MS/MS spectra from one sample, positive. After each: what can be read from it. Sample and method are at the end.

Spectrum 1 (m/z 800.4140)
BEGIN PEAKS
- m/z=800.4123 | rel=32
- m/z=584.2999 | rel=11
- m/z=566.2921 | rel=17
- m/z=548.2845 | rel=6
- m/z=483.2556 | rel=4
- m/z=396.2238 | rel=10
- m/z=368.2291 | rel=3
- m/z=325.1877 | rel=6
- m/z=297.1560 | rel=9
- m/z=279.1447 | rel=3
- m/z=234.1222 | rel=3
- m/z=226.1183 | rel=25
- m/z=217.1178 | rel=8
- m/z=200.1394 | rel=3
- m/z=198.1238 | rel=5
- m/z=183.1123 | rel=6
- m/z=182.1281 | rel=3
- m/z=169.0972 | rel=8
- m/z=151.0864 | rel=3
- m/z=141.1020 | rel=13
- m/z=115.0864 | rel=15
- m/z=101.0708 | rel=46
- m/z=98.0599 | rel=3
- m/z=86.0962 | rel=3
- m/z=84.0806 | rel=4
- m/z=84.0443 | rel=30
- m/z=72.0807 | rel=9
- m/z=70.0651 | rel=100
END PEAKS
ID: Tentative composition C34H58N9O13+. Retention time: 203 s.
Annotated peaks: 800.4123 C34H58N9O13+ precursor; 226.1183 C10H16N3O3+; 217.1178 C9H17N2O4+; 198.1238 C9H16N3O2+; 183.1123 C9H15N2O2+; 169.0972 C8H13N2O2+; 141.1020 C7H13N2O+; 115.0864 C5H11N2O+; 101.0708 C4H9N2O+; 84.0806 C5H10N+; 84.0443 C4H6NO+; 72.0807 C4H10N+; 70.0651 C4H8N+

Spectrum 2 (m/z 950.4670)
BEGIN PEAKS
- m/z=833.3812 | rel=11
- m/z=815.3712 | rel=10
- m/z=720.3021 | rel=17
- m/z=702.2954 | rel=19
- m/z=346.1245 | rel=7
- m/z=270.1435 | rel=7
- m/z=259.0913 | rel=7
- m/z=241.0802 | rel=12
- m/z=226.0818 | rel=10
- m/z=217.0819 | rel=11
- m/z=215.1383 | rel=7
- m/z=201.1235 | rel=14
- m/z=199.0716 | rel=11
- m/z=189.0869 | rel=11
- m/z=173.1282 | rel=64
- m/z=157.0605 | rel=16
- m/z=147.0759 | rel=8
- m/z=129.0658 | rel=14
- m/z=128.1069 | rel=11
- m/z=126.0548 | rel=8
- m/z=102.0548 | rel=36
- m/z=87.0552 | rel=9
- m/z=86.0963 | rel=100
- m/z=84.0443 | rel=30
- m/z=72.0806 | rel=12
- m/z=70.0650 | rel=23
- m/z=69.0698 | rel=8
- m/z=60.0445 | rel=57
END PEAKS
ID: Low-mass fragments fit 173.1282 C8H17N2O2+, 157.0605 C6H9N2O3+, 147.0759 C5H11N2O3+, 129.0658 C5H9N2O2+, 128.1069 C7H14NO+, 126.0548 C6H8NO2+, 102.0548 C4H8NO2+, 87.0552 C3H7N2O+, 86.0963 C5H12N+, 84.0443 C4H6NO+, 72.0806 C4H10N+, 70.0650 C4H8N+, 69.0698 C5H9+, 60.0445 C2H6NO+. Often a marker: 86.0963 (leucine or isoleucine immonium), 84.0443 (glutamate or glutamine fragment), 70.0650 (proline immonium); isomers are possible. Formula: undetermined. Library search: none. Retention time: 236 s.

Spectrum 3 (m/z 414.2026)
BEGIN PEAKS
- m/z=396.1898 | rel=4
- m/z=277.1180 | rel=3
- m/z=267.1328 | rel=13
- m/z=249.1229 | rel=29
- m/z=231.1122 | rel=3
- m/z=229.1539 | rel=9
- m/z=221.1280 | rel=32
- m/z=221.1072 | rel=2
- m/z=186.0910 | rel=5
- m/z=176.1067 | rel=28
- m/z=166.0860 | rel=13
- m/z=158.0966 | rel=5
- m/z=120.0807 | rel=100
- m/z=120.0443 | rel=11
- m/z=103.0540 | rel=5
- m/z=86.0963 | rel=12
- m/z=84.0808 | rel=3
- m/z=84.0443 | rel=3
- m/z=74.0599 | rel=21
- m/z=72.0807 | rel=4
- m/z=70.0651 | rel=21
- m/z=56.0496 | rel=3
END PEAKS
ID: [M+H]+ of C22H27N3O5; probably Phe-Thr-Phe, CC(O)C(NC(=O)C(N)Cc1ccccc1)C(=O)NC(Cc1ccccc1)C(=O)O or a near isomer. Retention time: 258 s.
Candidates for C22H27N3O5 [M+H]+, with the chance of each: Phe-Thr-Phe, CC(O)C(NC(=O)C(N)Cc1ccccc1)C(=O)NC(Cc1ccccc1)C(=O)O, p=0.72; something else, p=0.28
Annotated peaks: 396.1898 C22H26N3O4+ (loss of H2O); 267.1328 C13H19N2O4+ (loss of C9H9NO); 249.1229 C13H17N2O3+ (loss of C9H11NO2); 229.1539 C11H21N2O3+ (loss of C11H7NO2); 221.1280 C12H17N2O2+ (loss of C10H11NO3); 186.0910 C12H12NO+; 176.1067 C11H14NO+; 166.0860 C9H12NO2+; 158.0966 C11H12N+; 120.0807 C8H10N+; 120.0443 C7H6NO+; 103.0540 C8H7+; 86.0963 C5H12N+; 74.0599 C3H8NO+; 70.0651 C4H8N+

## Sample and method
Organism: Mus musculus
MS platform: Q Exactive
Project: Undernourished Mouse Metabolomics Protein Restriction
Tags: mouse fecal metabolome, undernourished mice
